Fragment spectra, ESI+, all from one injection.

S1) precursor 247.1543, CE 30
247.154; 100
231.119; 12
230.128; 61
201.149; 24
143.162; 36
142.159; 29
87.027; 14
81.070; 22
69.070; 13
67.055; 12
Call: Ion formula C12H24NO2S+; adduct and structure open. The selected precursor is its M+1 isotope peak. RT = 10.5 min

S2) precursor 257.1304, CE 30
257.131; 15 precursor
142.068; 3
117.074; 5
116.070; 100 C5H10NO2+
83.086; 9 C6H11+
70.066; 29 C4H8N+
Call: C12H21N2O2S+; most likely C12H20N2O2S as [M+H]+. No structure assigned. (p = 0.85). RT = 10.5 min.
Possible structures for C12H20N2O2S [M+H]+ (probability): 1-(cyclohexylcarbamothioyl)pyrrolidine-2-carboxylic acid, O=C(O)C1CCCN1C(=S)NC1CCCCC1: 27%; not listed: 73%

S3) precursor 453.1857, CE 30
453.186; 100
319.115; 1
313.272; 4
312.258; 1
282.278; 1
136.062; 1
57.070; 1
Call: Ion formula C24H30NaO7+; adduct and structure open. This ion alone may not settle the call. RT = 10.5 min

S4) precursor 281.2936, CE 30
281.294; 100 precursor
265.251; 11
247.241; 10
111.117; 7 C8H15+
97.101; 12 C7H13+
95.086; 8 C7H11+
83.086; 13 C6H11+
81.070; 7 C6H9+
69.070; 12 C5H9+
57.071; 7 C4H9+
Call: Ion formula probably C18H37N2+. (p = 0.76). RT = 11.2 min

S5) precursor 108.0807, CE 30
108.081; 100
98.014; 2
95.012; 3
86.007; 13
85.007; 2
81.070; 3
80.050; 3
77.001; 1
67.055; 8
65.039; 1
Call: Ion formula probably C7H10N+. This spectrum alone may not be enough to confirm it. RT = 11.5 min

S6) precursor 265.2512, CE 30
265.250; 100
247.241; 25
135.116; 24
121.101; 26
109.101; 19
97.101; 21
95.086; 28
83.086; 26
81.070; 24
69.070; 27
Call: Losses from the precursor: H2O to 247.241. Fragments with one fitting formula: 135.116 C10H15+, 121.101 C9H13+, 109.101 C8H13+, 97.101 C7H13+, 95.086 C7H11+, 83.086 C6H11+, 81.070 C6H9+. Formula: undetermined. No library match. RT = 11.5 min

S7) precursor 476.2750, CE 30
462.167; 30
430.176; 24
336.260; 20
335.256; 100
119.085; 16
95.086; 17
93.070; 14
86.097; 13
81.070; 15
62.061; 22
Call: Ion formula C23H43NO7P+; adduct and structure open. RT = 11.6 min

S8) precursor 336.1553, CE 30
336.156; 26 precursor
280.248; 5
242.137; 9 C12H20NO4+ (C3H7ClO lost)
184.073; 6 C6H15ClNO3+
162.067; 4
137.055; 4
136.052; 100 C5H11ClNO+
124.112; 27 C8H14N+
123.117; 12 C9H15+
81.070; 4
Call: Ion formula probably C15H27ClNO5+. (p = 0.50). RT = 11.7 min.
Possible structures for C15H26ClNO5 [M+H]+ (probability): CC1(C)CC(OC(=O)CCC(=O)O)CC(C)(C)N1OCCCl (in silico): 15%; not listed: 85%

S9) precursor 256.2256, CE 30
221.189; 43 C15H25O+ (H2O + NH3 lost)
203.179; 59 C15H23+ (2 H2O + NH3 lost)
135.080; 42 C9H11O+
109.101; 57 C8H13+
97.101; 76 C7H13+
95.086; 100 C7H11+
83.086; 60 C6H11+
81.070; 71 C6H9+
69.070; 74 C5H9+
67.055; 43 C5H7+
Call: C15H30NO2+; most likely C15H26O2 as [M+NH4]+. No structure assigned. (p = 0.88). RT = 11.7 min

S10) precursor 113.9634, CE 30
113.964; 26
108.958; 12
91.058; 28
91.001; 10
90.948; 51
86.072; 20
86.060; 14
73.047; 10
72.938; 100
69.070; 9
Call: Likely iron adduct ion: FeC2H4NO+. (p = 0.97) The spectrum may be mixed. RT = 11.8 min

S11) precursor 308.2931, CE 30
308.294; 95 precursor
291.267; 82
273.257; 43 C20H33+ (H2O + NH3 lost)
109.101; 50 C8H13+
97.101; 38 C7H13+
95.086; 74 C7H11+
83.086; 53 C6H11+
81.070; 57 C6H9+
69.070; 43 C5H9+
58.066; 100 C3H8N+
Call: C20H38NO+; most likely C20H37NO as [M+H]+. No structure assigned. (p = 0.84). RT = 11.8 min

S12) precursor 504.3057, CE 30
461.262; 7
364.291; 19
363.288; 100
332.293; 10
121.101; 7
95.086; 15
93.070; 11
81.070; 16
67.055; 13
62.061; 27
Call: Ion formula C25H47NO7P+; adduct and structure open. RT = 12.2 min

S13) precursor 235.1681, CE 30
235.168; 100 precursor
217.194; 1
180.109; 2
179.106; 17 C11H15O2+ (C4H8 lost)
123.044; 1
109.101; 1
95.086; 1 C7H11+
81.070; 1 C6H9+
57.071; 11 C4H9+
Call: Likely 3,5-Ditert-butyl-4-hydroxybenzaldehyde, CC(C)(C)c1cc(C=O)cc(C(C)(C)C)c1O (C15H22O2, [M+H]+). (p = 0.88). RT = 12.3 min.
Possible structures for C15H22O2 [M+H]+ (probability): 3,5-Ditert-butyl-4-hydroxybenzaldehyde, CC(C)(C)c1cc(C=O)cc(C(C)(C)C)c1O: 88%; 3,5-Di-tert-butylsalicylaldehyde, CC(C)(C)c1cc(C=O)c(O)c(C(C)(C)C)c1: 6%; not listed: 6%

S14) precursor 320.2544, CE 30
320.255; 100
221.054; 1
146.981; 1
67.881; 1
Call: Ion formula C18H35NNaO2+; adduct and structure open. This ion alone may not settle the call. RT = 12.4 min

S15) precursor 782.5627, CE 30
782.562; 62 precursor
724.492; 11
723.489; 41
600.501; 9
599.498; 38
577.516; 18 C35H70NaO4+
184.073; 42
146.981; 100 C2H5NaO4P+
95.086; 6 C7H11+
86.097; 39 C5H12N+
Call: Ion formula probably C42H82NNaO8P+. (p = 0.64). RT = 12.6 min

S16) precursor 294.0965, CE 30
294.097; 35 precursor
168.996; 7
167.993; 100 C7H6NS2+
Call: Ion formula probably C15H20NOS2+. (p = 0.81). RT = 12.9 min

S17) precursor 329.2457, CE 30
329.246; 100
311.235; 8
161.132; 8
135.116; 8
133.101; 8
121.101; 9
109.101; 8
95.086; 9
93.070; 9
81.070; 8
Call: Losses from the precursor: H2O to 311.235. Tentative formulas, best first: C22H33O2+, score 0.93. Assuming C22H33O2+: fragment formulas: 161.132 C12H17+, 135.116 C10H15+, 133.101 C10H13+, 121.101 C9H13+, 109.101 C8H13+, 95.086 C7H11+, 93.070 C7H9+, 81.070 C6H9+. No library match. RT = 13.0 min

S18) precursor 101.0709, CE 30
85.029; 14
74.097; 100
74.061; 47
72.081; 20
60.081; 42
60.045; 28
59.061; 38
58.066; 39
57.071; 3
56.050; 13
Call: Losses from the precursor: HCN to 74.061, C2H2O to 59.061, HNCO to 58.066. Formula: undetermined. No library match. The spectrum may be mixed. RT = 13.0 min

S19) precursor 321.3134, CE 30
321.314; 100 precursor
303.303; 22
111.117; 17 C8H15+
109.101; 20 C8H13+
97.101; 34 C7H13+
95.086; 33 C7H11+
83.086; 39 C6H11+
81.070; 26 C6H9+
69.070; 36 C5H9+
57.071; 15 C4H9+
Call: C22H41O+; most likely C22H42O2 as [M+H-H2O]+. No structure assigned. (p = 0.86). RT = 13.2 min

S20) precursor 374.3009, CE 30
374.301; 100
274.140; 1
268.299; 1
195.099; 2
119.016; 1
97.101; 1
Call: Ion formula C22H41NNaO2+; adduct and structure open. This ion alone may not settle the call. RT = 13.4 min

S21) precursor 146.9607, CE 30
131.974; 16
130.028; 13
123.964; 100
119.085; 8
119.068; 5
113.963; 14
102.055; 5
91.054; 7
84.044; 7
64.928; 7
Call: Formula: undetermined. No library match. RT = 14.2 min

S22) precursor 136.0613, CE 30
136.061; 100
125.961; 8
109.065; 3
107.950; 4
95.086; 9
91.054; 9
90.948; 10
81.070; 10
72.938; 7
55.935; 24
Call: Ion formula probably C5H6N5+. The spectrum may be mixed. RT = 14.9 min

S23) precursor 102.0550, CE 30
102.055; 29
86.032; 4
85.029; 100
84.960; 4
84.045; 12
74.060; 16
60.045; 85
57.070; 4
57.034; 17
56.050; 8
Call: Losses from the precursor: NH3 to 85.029, CO to 74.060, C2H2O to 60.045, CH3NO to 57.034. Fragments with one fitting formula: 85.029 C4H5O2+, 84.045 C4H6NO+. Formula: undetermined. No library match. RT = 15.0 min

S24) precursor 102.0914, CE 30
102.091; 66 precursor
85.029; 100
84.960; 6
84.045; 13
74.060; 18 C3H8NO+ (C2H4 lost)
71.050; 3
60.045; 99 C2H6NO+ (C3H6 lost)
57.071; 5 C4H9+ (CH3NO lost)
57.034; 18 C3H5O+ (C2H7N lost)
56.050; 10 C3H6N+ (C2H6O lost)
Call: Ion formula C5H12NO+; adduct and structure open. (p = 0.90) The spectrum may be mixed. RT = 15.0 min

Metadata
Sample origin: Homo sapiens
This injection: treatment: nicotinamide 10 mM for 6 h, then pyruvate deprivation; method: positive mode, HSS T3 reversed phase; strain: RKO; material: colorectal cancer cells; time: 72 h pyruvate deprivation; sample source: cell
Dataset: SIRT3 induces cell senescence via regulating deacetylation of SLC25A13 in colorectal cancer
